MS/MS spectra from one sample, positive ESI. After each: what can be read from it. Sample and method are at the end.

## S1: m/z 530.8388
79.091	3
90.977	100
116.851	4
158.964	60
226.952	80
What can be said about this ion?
Reads as salt cluster ion (C5H9O12Cl2Na7K+). Confidence 0.85. Observed at 9.4 min.

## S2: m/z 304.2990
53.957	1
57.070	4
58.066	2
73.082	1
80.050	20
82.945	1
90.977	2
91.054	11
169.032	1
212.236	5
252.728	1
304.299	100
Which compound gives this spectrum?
[M]+ of C21H38N; a weak lead is Benzododecinium, CCCCCCCCCCCC[N+](C)(C)Cc1ccccc1 or something close to it. Confidence 0.54. Observed at 9.5 min.
Chance of each structure for C21H38N [M]+: Benzododecinium, CCCCCCCCCCCC[N+](C)(C)Cc1ccccc1 0.54 | Cetylpyridinium, CCCCCCCCCCCCCCCC[n+]1ccccc1 0.06 | not listed 0.40
Peaks: m/z 57.070 C4H9+ | m/z 58.066 C3H8N+ | m/z 80.050 C5H6N+ | m/z 91.054 C7H7+ | m/z 212.236 C14H30N+ (C7H8 lost) | m/z 304.299 C21H38N+ precursor

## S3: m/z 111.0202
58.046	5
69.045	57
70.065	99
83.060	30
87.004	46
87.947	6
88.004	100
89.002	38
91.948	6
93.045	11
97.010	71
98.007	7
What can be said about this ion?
No confident match or formula. Observed at 9.5 min.

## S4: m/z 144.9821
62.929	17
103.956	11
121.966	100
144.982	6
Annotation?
Likely inorganic or metal-containing ion. Confidence 0.80. Observed at 9.5 min.

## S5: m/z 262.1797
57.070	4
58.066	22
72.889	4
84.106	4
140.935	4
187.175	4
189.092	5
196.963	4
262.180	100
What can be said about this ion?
Likely formula C16H23NO2 ([M+H]+, ion C16H24NO2+). This scan alone may not settle the call. Confidence 0.77. Observed at 9.5 min.
Chance of each structure for C16H25NO3 [M+H-H2O]+: Axomadol, COc1cccc(C2(O)CC(O)CCC2CN(C)C)c1 0.11 | not listed 0.89
Peaks: m/z 57.070 C4H9+ | m/z 58.066 C3H8N+ | m/z 189.092 C12H13O2+ (C4H11N lost) | m/z 262.180 C16H24NO2+ precursor

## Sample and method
Organism or sample type: Mus musculus
MS platform: Q Exactive
Preparation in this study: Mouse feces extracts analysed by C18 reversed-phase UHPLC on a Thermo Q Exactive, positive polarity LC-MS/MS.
Medium: low-fat diet
Genotype: wild type
Material: feces
Dataset: SEED - Fpr1
